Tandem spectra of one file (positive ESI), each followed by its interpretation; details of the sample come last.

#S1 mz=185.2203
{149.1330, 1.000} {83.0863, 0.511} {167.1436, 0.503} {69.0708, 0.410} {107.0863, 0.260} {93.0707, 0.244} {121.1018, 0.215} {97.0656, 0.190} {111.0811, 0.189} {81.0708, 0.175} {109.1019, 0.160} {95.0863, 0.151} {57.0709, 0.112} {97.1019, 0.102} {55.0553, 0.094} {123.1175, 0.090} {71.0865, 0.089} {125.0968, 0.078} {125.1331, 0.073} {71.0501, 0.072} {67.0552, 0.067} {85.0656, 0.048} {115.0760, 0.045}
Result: No confident match or formula. Eluted at 14.9 min.

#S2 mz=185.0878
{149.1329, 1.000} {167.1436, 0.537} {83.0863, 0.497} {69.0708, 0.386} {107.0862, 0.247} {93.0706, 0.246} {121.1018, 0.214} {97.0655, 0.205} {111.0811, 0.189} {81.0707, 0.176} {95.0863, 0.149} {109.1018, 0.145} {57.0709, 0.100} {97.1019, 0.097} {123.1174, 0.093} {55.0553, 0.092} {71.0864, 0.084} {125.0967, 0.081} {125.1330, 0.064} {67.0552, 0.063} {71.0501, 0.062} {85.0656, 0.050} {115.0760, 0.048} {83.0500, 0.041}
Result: Fragments with one fitting formula: 123.1174 C9H15+, 121.1018 C9H13+, 111.0811 C7H11O+, 109.1018 C8H13+, 107.0862 C8H11+. Eluted at 15.0 min.

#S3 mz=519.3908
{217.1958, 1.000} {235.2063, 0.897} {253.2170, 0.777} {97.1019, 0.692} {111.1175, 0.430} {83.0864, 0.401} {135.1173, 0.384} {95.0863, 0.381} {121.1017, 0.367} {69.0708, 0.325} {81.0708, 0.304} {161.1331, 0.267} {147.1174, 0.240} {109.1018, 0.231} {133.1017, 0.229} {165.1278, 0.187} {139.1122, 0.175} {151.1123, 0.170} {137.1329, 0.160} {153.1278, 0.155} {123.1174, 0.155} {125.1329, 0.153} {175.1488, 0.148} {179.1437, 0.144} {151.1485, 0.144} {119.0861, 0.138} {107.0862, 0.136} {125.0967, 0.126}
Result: Candidate ion formulas, none certain: C28H55O8+, score 0.81. The first would be C28H54O8 as [M+H]+. Under C28H55O8+: peaks explained: 253.2170 C16H29O2+, 235.2063 C16H27O+, 217.1958 C16H25+, 179.1437 C12H19O+, 175.1488 C13H19+, 165.1278 C11H17O+, 161.1331 C12H17+, 153.1278 C10H17O+, 151.1485 C11H19+, 151.1123 C10H15O+, 147.1174 C11H15+, 139.1122 C9H15O+, 137.1329 C10H17+, 135.1173 C10H15+, 133.1017 C10H13+, 125.1329 C9H17+, 125.0967 C8H13O+, 123.1174 C9H15+, 121.1017 C9H13+, 119.0861 C9H11+, 111.1175 C8H15+, 109.1018 C8H13+, 107.0862 C8H11+, 97.1019 C7H13+, 95.0863 C7H11+, 83.0864 C6H11+, 81.0708 C6H9+, 69.0708 C5H9+. Eluted at 15.0 min.

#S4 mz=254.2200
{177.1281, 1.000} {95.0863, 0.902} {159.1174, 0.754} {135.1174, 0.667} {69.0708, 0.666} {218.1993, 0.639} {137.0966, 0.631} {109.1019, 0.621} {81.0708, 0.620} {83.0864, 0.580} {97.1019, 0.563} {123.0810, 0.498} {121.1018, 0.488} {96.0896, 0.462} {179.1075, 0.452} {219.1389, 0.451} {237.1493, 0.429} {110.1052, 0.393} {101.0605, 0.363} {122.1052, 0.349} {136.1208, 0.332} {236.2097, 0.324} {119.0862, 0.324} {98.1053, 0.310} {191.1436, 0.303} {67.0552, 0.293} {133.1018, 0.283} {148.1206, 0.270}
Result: Ion formula C16H29O2+; adduct and structure open. What was isolated is the M+1 isotope of that ion. Confidence 0.96. Eluted at 15.0 min.

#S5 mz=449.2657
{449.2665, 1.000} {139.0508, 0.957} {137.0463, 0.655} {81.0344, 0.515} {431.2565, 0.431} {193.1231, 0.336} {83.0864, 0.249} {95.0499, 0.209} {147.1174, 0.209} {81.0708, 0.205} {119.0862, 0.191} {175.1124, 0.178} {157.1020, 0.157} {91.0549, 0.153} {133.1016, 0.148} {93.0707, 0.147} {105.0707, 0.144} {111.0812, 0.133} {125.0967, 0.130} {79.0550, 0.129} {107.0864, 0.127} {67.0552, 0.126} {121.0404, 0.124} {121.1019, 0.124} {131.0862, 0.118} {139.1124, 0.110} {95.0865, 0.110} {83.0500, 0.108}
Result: Neutral losses: H2O to 431.2565. Fragments with one fitting formula: 157.1020 C12H13+, 147.1174 C11H15+, 139.0508 C6H7N2O2+, 133.1016 C10H13+, 131.0862 C10H11+, 121.1019 C9H13+, 119.0862 C9H11+, 111.0812 C7H11O+, 107.0864 C8H11+, 105.0707 C8H9+, 95.0865 C7H11+, 95.0499 C6H7O+, 93.0707 C7H9+, 91.0549 C7H7+, 83.0864 C6H11+, 83.0500 C5H7O+, 81.0708 C6H9+, 81.0344 C5H5O+, 79.0550 C6H7+, 67.0552 C5H7+. Eluted at 14.9 min.

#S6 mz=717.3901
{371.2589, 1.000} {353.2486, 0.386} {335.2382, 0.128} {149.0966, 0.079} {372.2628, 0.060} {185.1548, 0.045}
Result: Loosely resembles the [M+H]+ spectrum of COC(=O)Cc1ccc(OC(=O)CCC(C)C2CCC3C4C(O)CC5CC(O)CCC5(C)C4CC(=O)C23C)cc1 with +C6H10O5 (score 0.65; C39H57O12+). Eluted at 14.9 min.

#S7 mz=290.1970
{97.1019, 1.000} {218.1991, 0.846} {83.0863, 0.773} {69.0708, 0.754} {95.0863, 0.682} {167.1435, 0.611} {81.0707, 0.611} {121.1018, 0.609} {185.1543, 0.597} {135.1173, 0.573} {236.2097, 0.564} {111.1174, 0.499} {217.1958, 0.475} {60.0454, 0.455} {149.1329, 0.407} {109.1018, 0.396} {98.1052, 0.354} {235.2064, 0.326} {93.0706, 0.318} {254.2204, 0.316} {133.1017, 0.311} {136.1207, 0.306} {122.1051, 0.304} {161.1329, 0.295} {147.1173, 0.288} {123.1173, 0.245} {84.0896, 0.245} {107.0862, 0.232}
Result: Best ion formula, uncertain: C14H28NO5+. This scan alone may not settle the call. Confidence 0.86. Eluted at 15.0 min.
Peak formulas, by exact mass: 185.1543 C11H21O2+; 167.1435 C11H19O+; 161.1329 C12H17+; 149.1329 C11H17+; 147.1173 C11H15+; 135.1173 C10H15+; 133.1017 C10H13+; 123.1173 C9H15+; 121.1018 C9H13+; 111.1174 C8H15+; 109.1018 C8H13+; 107.0862 C8H11+; 97.1019 C7H13+; 95.0863 C7H11+; 93.0706 C7H9+; 83.0863 C6H11+; 81.0707 C6H9+; 69.0708 C5H9+

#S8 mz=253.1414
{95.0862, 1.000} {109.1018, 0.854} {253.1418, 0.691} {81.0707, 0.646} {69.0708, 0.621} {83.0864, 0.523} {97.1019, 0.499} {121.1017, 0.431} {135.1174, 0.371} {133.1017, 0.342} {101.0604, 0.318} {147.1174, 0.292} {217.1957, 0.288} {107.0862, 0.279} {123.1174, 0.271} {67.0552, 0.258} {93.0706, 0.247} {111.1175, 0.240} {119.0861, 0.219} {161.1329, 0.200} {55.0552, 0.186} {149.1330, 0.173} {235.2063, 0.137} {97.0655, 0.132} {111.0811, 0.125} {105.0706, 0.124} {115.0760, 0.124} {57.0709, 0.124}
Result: Likely formula C12H22O4 ([M+Na]+, ion C12H22NaO4+). Confidence 0.75. Eluted at 14.9 min.
Peak formulas, by exact mass: 253.1418 precursor; 161.1329 C12H17+; 149.1330 C11H17+; 147.1174 C11H15+; 135.1174 C10H15+; 133.1017 C10H13+; 123.1174 C9H15+; 121.1017 C9H13+; 119.0861 C9H11+; 115.0760 C6H11O2+; 111.1175 C8H15+; 111.0811 C7H11O+; 109.1018 C8H13+; 107.0862 C8H11+; 105.0706 C8H9+; 101.0604 C5H9O2+; 97.1019 C7H13+; 97.0655 C6H9O+; 95.0862 C7H11+; 93.0706 C7H9+; 83.0864 C6H11+; 81.0707 C6H9+; 69.0708 C5H9+; 67.0552 C5H7+; 57.0709 C4H9+; 55.0552 C4H7+

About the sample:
Source: Mus musculus
Instrument: Q-Exactive
Study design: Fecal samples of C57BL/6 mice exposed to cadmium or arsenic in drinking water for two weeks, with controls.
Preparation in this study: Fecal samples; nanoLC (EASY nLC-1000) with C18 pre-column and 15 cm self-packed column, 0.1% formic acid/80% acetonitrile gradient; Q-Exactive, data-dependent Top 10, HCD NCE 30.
Time: 2 weeks exposure
Strain: C57BL/6
Material: feces
Method: nanoLC Q-Exactive positive DDA
Medium: drinking water
Data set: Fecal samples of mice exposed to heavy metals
